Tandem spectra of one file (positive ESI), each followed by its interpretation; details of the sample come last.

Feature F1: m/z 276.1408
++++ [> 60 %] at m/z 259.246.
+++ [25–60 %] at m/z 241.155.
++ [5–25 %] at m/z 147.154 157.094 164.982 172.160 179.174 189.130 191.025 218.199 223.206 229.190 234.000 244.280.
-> Best ion formula, uncertain: C10H23NNaO6+. This ion alone may not settle the call. Some main peaks are unassigned, so the spectrum may be mixed. It comes off at 3.4 min.

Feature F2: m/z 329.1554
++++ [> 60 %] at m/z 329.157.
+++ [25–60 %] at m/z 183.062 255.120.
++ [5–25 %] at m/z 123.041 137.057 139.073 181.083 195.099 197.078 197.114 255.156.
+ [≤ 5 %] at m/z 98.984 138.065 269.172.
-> Formula candidates: C14H26NaO7+ 0.17. Neutral losses: C2H2O3 to 255.156, C5H8O4 to 197.114. It comes off at 4.5 min.

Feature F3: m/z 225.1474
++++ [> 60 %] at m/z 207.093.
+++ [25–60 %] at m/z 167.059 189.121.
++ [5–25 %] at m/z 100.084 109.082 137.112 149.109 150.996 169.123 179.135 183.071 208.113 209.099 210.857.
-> Best ion formula, uncertain: C13H21O3+. This ion alone may not settle the call. Some main peaks are unassigned, so the spectrum may be mixed. It comes off at 7.9 min.

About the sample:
Organism or sample type: Homo sapiens
Instrument: LTQ Orbitrap Velos
Time: 24 hours
Treatment: mock infection
Material: Calu-3 2B4 cells
Method: lipidomics, positive mode
Study: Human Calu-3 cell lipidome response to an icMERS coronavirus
